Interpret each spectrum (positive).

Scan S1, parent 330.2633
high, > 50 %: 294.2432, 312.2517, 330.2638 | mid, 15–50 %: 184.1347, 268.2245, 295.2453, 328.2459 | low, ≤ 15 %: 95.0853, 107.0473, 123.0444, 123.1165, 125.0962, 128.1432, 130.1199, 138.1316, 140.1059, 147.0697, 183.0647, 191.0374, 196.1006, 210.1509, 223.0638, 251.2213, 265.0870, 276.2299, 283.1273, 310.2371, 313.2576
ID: Tentative composition C18H36NO4+. tR 207 s.

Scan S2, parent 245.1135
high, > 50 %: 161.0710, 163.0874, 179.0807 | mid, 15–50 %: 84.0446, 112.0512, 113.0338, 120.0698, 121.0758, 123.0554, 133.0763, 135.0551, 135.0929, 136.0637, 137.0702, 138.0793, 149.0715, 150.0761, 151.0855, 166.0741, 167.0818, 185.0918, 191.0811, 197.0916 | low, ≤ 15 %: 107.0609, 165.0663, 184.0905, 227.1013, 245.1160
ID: Likely formula C10H16N2O5 ([M+H]+, ion C10H17N2O5+). Class: Diazines. Confidence 0.98. tR 20 s.
Ranked candidates for C10H16N2O5 [M+H]+: 0.14 OCC(O)Cc1cnc(C(O)C(O)CO)cn1 | 0.09 1-[6-(2,3-dihydroxypropyl)pyrazin-2-yl]propane-1,2,3-triol, OCC(O)Cc1cncc(C(O)C(O)CO)n1 | 0.04 1-[6-(3,3-dihydroxypropyl)pyrazin-2-yl]propane-1,2,3-triol, OCC(O)C(O)c1cncc(CCC(O)O)n1 | 0.73 other
Peak formulas, by exact mass: m/z 84.0446 C4H6NO+ | m/z 107.0609 C6H7N2+ | m/z 121.0758 C7H9N2+ | m/z 123.0554 C6H7N2O+ | m/z 133.0763 C8H9N2+ | m/z 135.0551 C7H7N2O+ | m/z 135.0929 C8H11N2+ | m/z 136.0637 C7H8N2O+• | m/z 138.0793 C7H10N2O+• | m/z 149.0715 C8H9N2O+ | m/z 161.0710 C9H9N2O+ | m/z 163.0874 C9H11N2O+ | m/z 165.0663 C8H9N2O2+ | m/z 166.0741 C8H10N2O2+• | m/z 167.0818 C8H11N2O2+ | m/z 185.0918 C8H13N2O3+ | m/z 191.0811 C10H11N2O2+ | m/z 197.0916 C9H13N2O3+ | m/z 245.1160 precursor

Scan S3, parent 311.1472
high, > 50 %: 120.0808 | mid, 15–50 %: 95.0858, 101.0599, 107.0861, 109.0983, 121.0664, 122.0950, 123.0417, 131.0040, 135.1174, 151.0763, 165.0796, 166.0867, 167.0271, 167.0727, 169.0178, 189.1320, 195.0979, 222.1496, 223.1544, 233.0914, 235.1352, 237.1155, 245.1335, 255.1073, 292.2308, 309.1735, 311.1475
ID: By mass alone: 135.1174 C10H15+, 120.0808 C8H10N+, 107.0861 C8H11+, 95.0858 C7H11+. tR 198 s.

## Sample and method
Organism or sample type: Rhinoceros unicornis
Acquired on: maXis
Study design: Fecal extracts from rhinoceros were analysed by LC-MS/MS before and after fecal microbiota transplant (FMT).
Extract: methanol
Method: maXis C18 UHPLC positive
Material: feces
Dataset: SD Zoo - Rhino FMT - Maxis
Accession: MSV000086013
